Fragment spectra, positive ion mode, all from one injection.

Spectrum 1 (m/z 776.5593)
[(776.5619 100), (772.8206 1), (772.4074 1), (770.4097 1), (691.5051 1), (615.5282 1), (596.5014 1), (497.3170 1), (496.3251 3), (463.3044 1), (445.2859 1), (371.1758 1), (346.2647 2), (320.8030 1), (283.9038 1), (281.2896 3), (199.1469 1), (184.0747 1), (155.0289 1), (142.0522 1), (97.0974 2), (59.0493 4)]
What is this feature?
Precursor loses C6H12O6 to 596.5014. Low-mass fragments fit 59.0493 C3H7O+. Formula: undetermined. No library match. Observed at 5.2 min.

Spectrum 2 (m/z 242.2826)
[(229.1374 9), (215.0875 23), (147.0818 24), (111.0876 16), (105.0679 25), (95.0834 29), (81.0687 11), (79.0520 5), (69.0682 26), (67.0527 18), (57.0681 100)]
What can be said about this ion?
Ion formula C16H36N+; adduct and structure open. Observed at 4.5 min.

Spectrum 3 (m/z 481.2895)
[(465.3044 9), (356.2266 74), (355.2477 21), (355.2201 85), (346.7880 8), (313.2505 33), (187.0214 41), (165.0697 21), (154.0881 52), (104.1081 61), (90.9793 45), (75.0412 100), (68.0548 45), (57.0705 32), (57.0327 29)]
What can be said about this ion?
Low-mass fragments fit 104.1081 C5H14NO+, 57.0705 C4H9+, 57.0327 C3H5O+. Formula: undetermined. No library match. Observed at 4.5 min.

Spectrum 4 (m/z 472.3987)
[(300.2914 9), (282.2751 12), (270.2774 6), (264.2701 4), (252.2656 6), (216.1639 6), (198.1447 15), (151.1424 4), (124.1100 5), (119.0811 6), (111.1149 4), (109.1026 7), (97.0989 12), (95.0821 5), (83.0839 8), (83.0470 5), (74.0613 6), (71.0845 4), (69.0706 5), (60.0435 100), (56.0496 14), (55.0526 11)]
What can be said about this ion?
Low-mass fragments fit 109.1026 C8H13+, 83.0839 C6H11+, 74.0613 C3H8NO+, 60.0435 C2H6NO+, 56.0496 C3H6N+, 55.0526 C4H7+. Formula: undetermined. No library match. Observed at 3.9 min.

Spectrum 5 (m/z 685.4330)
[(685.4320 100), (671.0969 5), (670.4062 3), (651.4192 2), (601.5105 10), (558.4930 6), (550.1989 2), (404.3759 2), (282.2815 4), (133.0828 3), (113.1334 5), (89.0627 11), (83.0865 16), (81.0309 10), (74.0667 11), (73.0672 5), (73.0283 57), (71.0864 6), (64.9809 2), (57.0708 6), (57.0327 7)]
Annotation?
Ion formula C42H63NaO4P+; adduct and structure open. Another ion of the same compound would help confirm this. Observed at 5.9 min.

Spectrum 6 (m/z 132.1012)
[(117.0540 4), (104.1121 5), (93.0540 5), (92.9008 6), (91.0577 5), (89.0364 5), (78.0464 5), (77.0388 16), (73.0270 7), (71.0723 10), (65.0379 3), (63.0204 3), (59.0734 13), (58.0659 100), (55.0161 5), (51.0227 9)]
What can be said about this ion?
Ion C6H14NO2+, likely [M+H]+ of C6H13NO2; structure open. (p = 0.71). Observed at 3.9 min.
Annotated peaks: 51.0227 = C4H3+ (C2H11NO2 lost); 55.0161 = C3H3O+ (C3H11NO lost); 58.0659 = C3H8N+ (C3H6O2 lost); 73.0270 = C3H5O2+ (C3H9N lost)
Ranked candidates: 32% Alanine betaine, CC(C(=O)[O-])[N+](C)(C)C as [M+H]+; 7% (2-methoxy-2-oxoethyl)-trimethylazanium, COC(=O)C[N+](C)(C)C as [M]+; 4% Beta-alanine betaine, C[N+](C)(C)CCC(=O)[O-] as [M+H]+; 4% (3-hydroxy-2-oxopropyl)-trimethylazanium, C[N+](C)(C)CC(=O)CO as [M]+; 53% other

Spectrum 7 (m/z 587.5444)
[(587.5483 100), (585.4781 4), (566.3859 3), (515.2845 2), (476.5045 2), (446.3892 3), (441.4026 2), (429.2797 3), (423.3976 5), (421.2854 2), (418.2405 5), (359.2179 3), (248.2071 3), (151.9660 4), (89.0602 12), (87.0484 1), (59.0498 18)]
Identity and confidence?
Tentative composition C36H72N2NaO2+. Another ion of the same compound would help confirm this. (p = 0.69). Observed at 5.6 min.
Annotated peaks: 59.0498 = C3H7O+; 423.3976 = C26H51N2O2+; 441.4026 = C29H54NaO+; 587.5483 = precursor

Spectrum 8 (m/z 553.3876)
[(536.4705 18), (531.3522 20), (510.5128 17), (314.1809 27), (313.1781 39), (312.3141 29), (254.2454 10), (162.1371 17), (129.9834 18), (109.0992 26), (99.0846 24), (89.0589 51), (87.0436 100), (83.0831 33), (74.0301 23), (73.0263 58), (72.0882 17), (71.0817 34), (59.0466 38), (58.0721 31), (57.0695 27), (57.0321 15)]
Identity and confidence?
Tentative composition C30H58NaO5S+. Another ion of the same compound would help confirm this. (p = 0.70). Observed at 5.5 min.
Annotated peaks: 57.0321 = C3H5O+; 57.0695 = C4H9+; 73.0263 = C3H5O2+; 87.0436 = C4H7O2+; 313.1781 = C15H30NaO3S+

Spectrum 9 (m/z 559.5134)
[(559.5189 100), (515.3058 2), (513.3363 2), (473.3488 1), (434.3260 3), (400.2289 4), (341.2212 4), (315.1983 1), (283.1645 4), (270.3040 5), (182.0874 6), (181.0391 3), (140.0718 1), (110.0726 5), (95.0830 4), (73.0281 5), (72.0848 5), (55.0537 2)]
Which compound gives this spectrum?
Low-mass fragments fit 140.0718 C7H10NO2+, 73.0281 C3H5O2+, 55.0537 C4H7+. Formula: undetermined. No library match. Observed at 4.1 min.

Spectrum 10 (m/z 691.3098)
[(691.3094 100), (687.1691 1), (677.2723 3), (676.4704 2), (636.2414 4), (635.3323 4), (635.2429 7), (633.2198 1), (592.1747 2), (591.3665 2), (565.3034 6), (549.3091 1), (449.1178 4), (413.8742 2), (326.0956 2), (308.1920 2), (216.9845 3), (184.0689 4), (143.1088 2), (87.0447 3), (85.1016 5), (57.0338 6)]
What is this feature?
Precursor loses C4H8 to 635.2429. Low-mass fragments fit 87.0447 C4H7O2+, 85.1016 C6H13+, 57.0338 C3H5O+. Formula: undetermined. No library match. Observed at 4.8 min.

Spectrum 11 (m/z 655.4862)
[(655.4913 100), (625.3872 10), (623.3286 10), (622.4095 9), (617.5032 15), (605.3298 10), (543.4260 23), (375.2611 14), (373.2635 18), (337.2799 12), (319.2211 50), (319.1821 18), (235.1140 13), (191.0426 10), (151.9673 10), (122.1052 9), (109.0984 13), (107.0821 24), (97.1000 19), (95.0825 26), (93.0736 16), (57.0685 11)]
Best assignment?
Low-mass fragments fit 97.1000 C7H13+, 57.0685 C4H9+. Formula: undetermined. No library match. Observed at 5.3 min.

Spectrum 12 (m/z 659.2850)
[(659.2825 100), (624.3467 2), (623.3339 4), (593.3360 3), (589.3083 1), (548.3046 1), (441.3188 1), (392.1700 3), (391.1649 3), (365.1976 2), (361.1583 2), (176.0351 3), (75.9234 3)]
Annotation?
Tentative composition C33H50NaO8P2+. Another ion of the same compound would help confirm this. Observed at 4.7 min.

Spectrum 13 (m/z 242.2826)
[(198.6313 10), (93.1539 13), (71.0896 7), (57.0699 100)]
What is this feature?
Ion formula C16H36N+; adduct and structure open. (p = 1.00). Observed at 4.0 min.
Annotated peaks: 57.0699 = C4H9+

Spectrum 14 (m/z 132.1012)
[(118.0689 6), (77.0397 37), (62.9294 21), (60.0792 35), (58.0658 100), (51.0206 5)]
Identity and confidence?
Ion formula C6H14NO2+; adduct and structure open. This scan alone may not settle the call. (p = 0.98). Observed at 5.3 min.
Annotated peaks: 58.0658 = C3H8N+ (C3H6O2 lost); 60.0792 = C3H10N+ (C3H4O2 lost)
Ranked candidates: 30% Alanine betaine, CC(C(=O)[O-])[N+](C)(C)C as [M+H]+; 6% (2-methoxy-2-oxoethyl)-trimethylazanium, COC(=O)C[N+](C)(C)C as [M]+; 4% Beta-alanine betaine, C[N+](C)(C)CCC(=O)[O-] as [M+H]+; 3% (3-hydroxy-2-oxopropyl)-trimethylazanium, C[N+](C)(C)CC(=O)CO as [M]+; 57% other

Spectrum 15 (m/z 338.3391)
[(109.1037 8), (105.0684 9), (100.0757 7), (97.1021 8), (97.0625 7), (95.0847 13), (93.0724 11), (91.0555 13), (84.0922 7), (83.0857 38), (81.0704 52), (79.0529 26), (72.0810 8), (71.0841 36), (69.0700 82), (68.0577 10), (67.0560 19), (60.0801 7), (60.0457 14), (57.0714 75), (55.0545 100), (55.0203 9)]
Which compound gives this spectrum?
Ion C22H44NO+, likely [M+H]+ of C22H43NO; structure open. (p = 0.78). Observed at 5.4 min.
Annotated peaks: 55.0545 = C4H7+; 57.0714 = C4H9+; 60.0457 = C2H6NO+; 60.0801 = C3H10N+; 69.0700 = C5H9+; 71.0841 = C5H11+; 72.0810 = C4H10N+; 79.0529 = C6H7+; 81.0704 = C6H9+; 83.0857 = C6H11+; 91.0555 = C7H7+; 95.0847 = C7H11+; 97.0625 = C6H9O+; 97.1021 = C7H13+; 100.0757 = C5H10NO+; 105.0684 = C8H9+

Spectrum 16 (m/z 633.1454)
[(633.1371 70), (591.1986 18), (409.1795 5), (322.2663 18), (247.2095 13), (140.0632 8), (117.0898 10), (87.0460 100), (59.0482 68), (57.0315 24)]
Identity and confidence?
Low-mass fragments fit 59.0482 C3H7O+, 57.0315 C3H5O+. Formula: undetermined. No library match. Observed at 5.0 min.

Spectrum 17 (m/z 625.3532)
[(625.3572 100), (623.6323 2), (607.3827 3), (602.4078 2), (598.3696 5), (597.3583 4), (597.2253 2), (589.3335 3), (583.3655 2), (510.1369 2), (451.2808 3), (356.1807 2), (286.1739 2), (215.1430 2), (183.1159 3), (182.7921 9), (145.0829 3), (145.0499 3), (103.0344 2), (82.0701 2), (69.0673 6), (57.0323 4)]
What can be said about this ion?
Precursor loses CO to 597.3583, 2 H2O to 589.3335. Low-mass fragments fit 57.0323 C3H5O+. Formula: undetermined. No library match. Observed at 4.8 min.

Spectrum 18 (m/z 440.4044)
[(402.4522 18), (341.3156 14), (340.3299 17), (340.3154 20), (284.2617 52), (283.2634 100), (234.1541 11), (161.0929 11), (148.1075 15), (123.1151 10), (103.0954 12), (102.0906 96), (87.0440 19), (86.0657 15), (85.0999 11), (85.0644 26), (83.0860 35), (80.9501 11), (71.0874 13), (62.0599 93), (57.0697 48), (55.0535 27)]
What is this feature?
Ion C27H54NO3+, likely [M+H]+ of C27H53NO3; structure open. This scan alone may not settle the call. (p = 0.80). Observed at 4.3 min.
Annotated peaks: 55.0535 = C4H7+; 57.0697 = C4H9+; 62.0599 = C2H8NO+; 83.0860 = C6H11+; 85.0644 = C5H9O+; 85.0999 = C6H13+; 87.0440 = C4H7O2+; 102.0906 = C5H12NO+; 123.1151 = C9H15+; 283.2634 = C18H35O2+; 341.3156 = C25H41+ (C2H13NO3 lost)
Ranked candidates for C27H53NO3 [M+H]+: 16% CCCCCCCCCCCCCCCC(=O)OCCN1C(C)(C)CC(O)CC1(C)C (in silico); 84% other

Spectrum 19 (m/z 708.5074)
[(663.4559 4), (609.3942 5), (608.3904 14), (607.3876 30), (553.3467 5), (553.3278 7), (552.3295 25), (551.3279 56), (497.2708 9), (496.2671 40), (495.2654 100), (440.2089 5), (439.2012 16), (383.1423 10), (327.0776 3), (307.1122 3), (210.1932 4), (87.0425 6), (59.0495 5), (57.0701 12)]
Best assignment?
Low-mass fragments fit 87.0425 C4H7O2+, 57.0701 C4H9+. Formula: undetermined. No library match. Observed at 5.8 min.

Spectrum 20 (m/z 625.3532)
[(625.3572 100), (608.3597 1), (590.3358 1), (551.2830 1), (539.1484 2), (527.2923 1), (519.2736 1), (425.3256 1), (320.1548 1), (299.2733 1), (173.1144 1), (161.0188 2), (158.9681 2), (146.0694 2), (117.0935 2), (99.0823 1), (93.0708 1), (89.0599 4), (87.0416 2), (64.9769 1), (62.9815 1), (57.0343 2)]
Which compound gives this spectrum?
Low-mass fragments fit 93.0708 C7H9+, 89.0599 C4H9O2+, 57.0343 C3H5O+. Formula: undetermined. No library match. Observed at 4.5 min.

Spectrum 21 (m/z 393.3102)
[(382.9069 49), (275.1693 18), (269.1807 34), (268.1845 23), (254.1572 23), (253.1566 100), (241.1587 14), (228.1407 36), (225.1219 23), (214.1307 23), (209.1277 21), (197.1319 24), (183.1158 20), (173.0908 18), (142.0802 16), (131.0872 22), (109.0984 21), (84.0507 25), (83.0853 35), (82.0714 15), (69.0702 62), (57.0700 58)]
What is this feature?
Tentative composition C28H41O+. This spectrum alone may not be enough to confirm it. Much of the strong signal is not assigned to this ion. Observed at 5.7 min.

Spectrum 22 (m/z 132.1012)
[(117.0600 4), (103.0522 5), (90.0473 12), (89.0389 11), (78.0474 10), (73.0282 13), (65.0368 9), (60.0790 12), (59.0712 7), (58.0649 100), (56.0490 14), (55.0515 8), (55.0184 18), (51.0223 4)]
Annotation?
Ion formula C6H14NO2+; adduct and structure open. This scan alone may not settle the call. (p = 0.97). Observed at 4.6 min.
Annotated peaks: 51.0223 = C4H3+ (C2H11NO2 lost); 55.0184 = C3H3O+ (C3H11NO lost); 56.0490 = C3H6N+ (C3H8O2 lost); 58.0649 = C3H8N+ (C3H6O2 lost); 60.0790 = C3H10N+ (C3H4O2 lost); 65.0368 = C5H5+ (CH9NO2 lost); 73.0282 = C3H5O2+ (C3H9N lost)
Ranked candidates: 4% (2-hydroxy-3-oxopropyl)-trimethylazanium, C[N+](C)(C)CC(O)C=O as [M]+; 4% acetyloxymethyl(trimethyl)azanium, CC(=O)OC[N+](C)(C)C as [M]+; 4% Beta-alanine betaine, C[N+](C)(C)CCC(=O)[O-] as [M]+; 88% other

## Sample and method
Listed for the study as a whole: Scopulariopsis sp, Beauveria sp.
MS platform: 6545 Quadrupole Time-of-Flight
Preparation in this study: Fungal cultures on agar, extracted with ethyl acetate, analysed by LC-MS/MS on a 6545 Q-TOF (positive mode) for GNPS networking.
Strain: CMB-F338
Extract: ethyl acetate
Material: fungal culture extract
Study: FISH LIBRARY Lipodepsipeptides
